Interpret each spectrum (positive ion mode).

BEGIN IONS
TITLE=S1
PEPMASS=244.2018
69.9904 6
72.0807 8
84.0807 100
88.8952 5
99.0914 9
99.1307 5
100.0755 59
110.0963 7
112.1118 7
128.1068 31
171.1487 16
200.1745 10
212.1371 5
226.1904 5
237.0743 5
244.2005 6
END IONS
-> Fragment formulas: 100.0755 C5H10NO+, 84.0807 C5H10N+. Ion C12H26N3O2+, likely [M+H]+ of C12H25N3O2; structure open. RT = 11.1 min.
Candidates for C12H25N3O2 [M+H]+, with the chance of each: CC(=O)NCCCNCCCCNCCC=O (in silico): 15%; none of these: 85%

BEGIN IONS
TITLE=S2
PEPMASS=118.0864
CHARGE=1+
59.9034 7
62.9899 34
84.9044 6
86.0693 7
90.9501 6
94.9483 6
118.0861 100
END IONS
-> Tentative composition C5H12NO2+. RT = 6.4 min

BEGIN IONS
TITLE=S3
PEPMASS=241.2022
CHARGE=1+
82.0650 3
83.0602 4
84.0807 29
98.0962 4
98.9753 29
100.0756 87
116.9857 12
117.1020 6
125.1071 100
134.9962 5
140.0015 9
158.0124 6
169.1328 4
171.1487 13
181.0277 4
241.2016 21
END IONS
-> Ion C12H25N4O+, likely [M+H]+ of C12H24N4O; structure open. RT = 7.1 min.
Candidates for C12H24N4O [M+H]+, with the chance of each: CC(=O)NCCCNCCCCNCCC#N (in silico): 20%; none of these: 80%

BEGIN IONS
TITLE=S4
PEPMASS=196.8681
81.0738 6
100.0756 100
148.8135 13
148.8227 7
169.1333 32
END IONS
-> No confident match or formula. RT = 7.5 min

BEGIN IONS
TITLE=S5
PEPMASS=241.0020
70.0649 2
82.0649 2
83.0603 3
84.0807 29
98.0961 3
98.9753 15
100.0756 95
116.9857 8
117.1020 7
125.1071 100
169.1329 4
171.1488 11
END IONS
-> Not annotated. RT = 6.4 min

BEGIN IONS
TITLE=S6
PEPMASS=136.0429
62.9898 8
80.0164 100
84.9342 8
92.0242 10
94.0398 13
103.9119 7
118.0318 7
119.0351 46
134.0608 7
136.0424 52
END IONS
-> Assigned ions: 80.0164 CH6NOS+, 62.9898 CH3OS+. Ion C4H10NO2S+, likely [M+H]+ of C4H9NO2S; structure open. RT = 6.3 min.
Candidates for C4H9NO2S [M+H]+, with the chance of each: N-methylsulfinylpropanamide, CCC(=O)NS(C)=O: 11%; none of these: 89%

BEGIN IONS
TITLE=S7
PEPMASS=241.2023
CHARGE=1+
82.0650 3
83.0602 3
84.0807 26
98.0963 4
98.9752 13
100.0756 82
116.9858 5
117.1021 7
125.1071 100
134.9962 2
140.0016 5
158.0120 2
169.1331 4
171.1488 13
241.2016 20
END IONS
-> Main product ions: 171.1488 C9H19N2O+, 125.1071 C7H13N2+, 117.1021 C5H13N2O+, 100.0756 C5H10NO+, 84.0807 C5H10N+. Ion C12H25N4O+, likely [M+H]+ of C12H24N4O; structure open. RT = 6.3 min.
Candidates for C12H24N4O [M+H]+, with the chance of each: CC(=O)NCCCNCCCCNCCC#N (in silico): 20%; none of these: 80%

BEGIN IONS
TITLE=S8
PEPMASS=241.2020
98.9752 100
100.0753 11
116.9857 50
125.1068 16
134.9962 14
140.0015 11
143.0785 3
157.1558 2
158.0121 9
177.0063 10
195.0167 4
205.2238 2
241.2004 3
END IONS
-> Low-mass fragments fit 125.1068 C7H13N2+, 100.0753 C5H10NO+. RT = 8.7 min

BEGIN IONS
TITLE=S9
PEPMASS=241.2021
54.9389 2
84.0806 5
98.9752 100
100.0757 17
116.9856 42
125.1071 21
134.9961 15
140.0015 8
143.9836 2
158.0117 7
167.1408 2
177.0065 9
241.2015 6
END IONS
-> Low-mass fragments fit 125.1071 C7H13N2+, 100.0757 C5H10NO+, 84.0806 C5H10N+. RT = 8.2 min

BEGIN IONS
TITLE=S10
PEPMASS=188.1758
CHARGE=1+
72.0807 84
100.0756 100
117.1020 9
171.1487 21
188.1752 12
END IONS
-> Mass differences fit NH3 to 171.1487. Assigned ions: 171.1487 C9H19N2O+, 100.0756 C5H10NO+, 72.0807 C4H10N+. Likely N1-Acetylspermidine, CC(=O)NCCCNCCCCN (C9H21N3O, [M+H]+). Class: Carboximidic acids and derivatives. RT = 13.7 min.
Candidates for C9H21N3O [M+H]+, with the chance of each: N1-Acetylspermidine, CC(=O)NCCCNCCCCN: 71%; none of these: 29%

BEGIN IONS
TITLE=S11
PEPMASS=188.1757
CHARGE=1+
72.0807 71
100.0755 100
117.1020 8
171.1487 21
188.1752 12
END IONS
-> Mass differences fit NH3 to 171.1487. Main product ions: 171.1487 C9H19N2O+, 100.0755 C5H10NO+, 72.0807 C4H10N+. Likely N1-Acetylspermidine, CC(=O)NCCCNCCCCN (C9H21N3O, [M+H]+). Class: Carboximidic acids and derivatives. RT = 13.3 min.
Candidates for C9H21N3O [M+H]+, with the chance of each: N1-Acetylspermidine, CC(=O)NCCCNCCCCN: 71%; none of these: 29%

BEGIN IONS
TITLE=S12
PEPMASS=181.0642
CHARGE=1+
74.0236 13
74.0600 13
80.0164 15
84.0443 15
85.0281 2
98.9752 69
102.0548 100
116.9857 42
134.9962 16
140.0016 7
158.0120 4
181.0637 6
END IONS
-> Fragments: 102.0548 C4H8NO2+, 80.0164 CH6NOS+. Likely Methionine Sulfoximine, CS(=N)(=O)CCC(N)C(=O)O (C5H12N2O3S, [M+H]+). Class: Carboxylic acids and derivatives. RT = 6.3 min.
Candidates for C5H12N2O3S [M+H]+, with the chance of each: Methionine Sulfoximine, CS(=N)(=O)CCC(N)C(=O)O: 76%; CN=[SH](=O)CCC(N)C(=O)O (in silico): 3%; none of these: 21%

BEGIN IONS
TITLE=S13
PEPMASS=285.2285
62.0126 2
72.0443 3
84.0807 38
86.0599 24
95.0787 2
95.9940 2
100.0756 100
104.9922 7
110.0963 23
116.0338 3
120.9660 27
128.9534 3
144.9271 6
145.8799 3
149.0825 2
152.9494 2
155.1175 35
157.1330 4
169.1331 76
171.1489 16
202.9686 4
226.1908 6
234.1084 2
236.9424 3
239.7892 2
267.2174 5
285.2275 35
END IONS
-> Main product ions: 169.1331 C9H17N2O+, 100.0756 C5H10NO+. Ion C14H29N4O2+, likely [M+H]+ of C14H28N4O2; structure open. RT = 6.0 min.
Candidates for C14H28N4O2 [M+H]+, with the chance of each: CC(=O)NCCCNCC=CCNCCCNC(C)=O (in silico): 17%; none of these: 83%

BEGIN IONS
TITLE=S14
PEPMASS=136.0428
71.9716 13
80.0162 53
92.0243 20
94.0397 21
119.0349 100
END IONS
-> Tentative composition C4H10NO2S+. A better scan would help confirm this. RT = 7.1 min

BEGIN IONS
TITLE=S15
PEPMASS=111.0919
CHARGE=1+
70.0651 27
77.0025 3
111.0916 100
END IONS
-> The ion is C6H11N2+. A better scan would help confirm this. RT = 15.9 min

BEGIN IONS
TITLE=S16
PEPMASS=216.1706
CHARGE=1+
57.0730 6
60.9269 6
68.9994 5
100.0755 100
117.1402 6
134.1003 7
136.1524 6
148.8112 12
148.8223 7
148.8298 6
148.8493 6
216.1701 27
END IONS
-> Tentative composition C10H22N3O2+. A better scan would help confirm this. RT = 6.4 min

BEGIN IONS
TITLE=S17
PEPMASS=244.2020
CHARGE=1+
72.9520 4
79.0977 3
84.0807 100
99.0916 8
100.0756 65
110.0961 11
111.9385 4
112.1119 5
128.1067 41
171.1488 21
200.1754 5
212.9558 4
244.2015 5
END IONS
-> Main product ions: 171.1488 C9H19N2O+, 128.1067 C7H14NO+, 100.0756 C5H10NO+, 84.0807 C5H10N+. Ion C12H26N3O2+, likely [M+H]+ of C12H25N3O2; structure open. RT = 11.9 min.
Candidates for C12H25N3O2 [M+H]+, with the chance of each: CC(=O)NCCCNCCCCNCCC=O (in silico): 15%; none of these: 85%

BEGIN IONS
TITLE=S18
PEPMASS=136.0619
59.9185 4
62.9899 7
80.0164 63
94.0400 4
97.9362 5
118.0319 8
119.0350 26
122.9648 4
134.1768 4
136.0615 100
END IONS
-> Mass differences fit NH3 to 119.0350. The ion is C5H6N5+. A better scan would help confirm this. RT = 6.4 min

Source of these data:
Acquired on: Thermo Fusion
Run details: material: metabolite standards; method: positive ion mode; run type: standard
Data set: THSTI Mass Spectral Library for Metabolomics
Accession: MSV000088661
